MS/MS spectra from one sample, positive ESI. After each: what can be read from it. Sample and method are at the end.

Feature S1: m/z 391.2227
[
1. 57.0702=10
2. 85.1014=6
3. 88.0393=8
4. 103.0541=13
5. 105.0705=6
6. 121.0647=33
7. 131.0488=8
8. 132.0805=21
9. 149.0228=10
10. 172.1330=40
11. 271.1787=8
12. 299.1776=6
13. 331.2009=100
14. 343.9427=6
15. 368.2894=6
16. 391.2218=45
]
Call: Formula candidates: C21H31N2O5+ (score 0.77, explains 87%). If right, neutral C21H30N2O5, [M+H]+. If C21H31N2O5+: fragment formulas: 331.2009 C19H27N2O3+, 172.1330 C9H18NO2+, 149.0228 C8H5O3+, 132.0805 C9H10N+, 131.0488 C9H7O+, 121.0647 C8H9O+, 105.0705 C8H9+, 103.0541 C8H7+, 88.0393 C3H6NO2+, 85.1014 C6H13+, 57.0702 C4H9+. Mass differences fit C2H4O2 to 331.2009. RT 6.4 min.

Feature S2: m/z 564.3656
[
1. 60.0811=7 [C3H10N+]
2. 74.0651=4
3. 86.0964=26 [C5H12N+]
4. 92.8594=4
5. 124.9998=19 [C2H6O4P+]
6. 133.0646=6 [C9H9O+]
7. 184.0734=100 [C5H15NO4P+]
8. 234.9315=5
9. 511.6221=7
10. 564.3691=8 [C28H55NO8P+ (precursor)]
]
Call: Likely the lipid PC 20:1 (C28H54NO8P, [M+H]+). RT 8.0 min.

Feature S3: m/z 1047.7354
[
1. 60.0810=9 [C3H10N+]
2. 86.0964=32 [C5H12N+]
3. 104.1070=67 [C5H14NO+]
4. 124.9999=8 [C2H6O4P+]
5. 184.0733=66 [C5H15NO4P+]
6. 506.3570=5
7. 524.3706=100
8. 627.4613=3
9. 792.0845=3
10. 1047.7239=8 [C52H109N2O14P2+ (precursor)]
]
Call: Composition C52H109N2O14P2+; not identified further. Class: Glycerophospholipids. RT 8.2 min.

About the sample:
Organism: Homo sapiens
Acquired on: Q Exactive
Sample: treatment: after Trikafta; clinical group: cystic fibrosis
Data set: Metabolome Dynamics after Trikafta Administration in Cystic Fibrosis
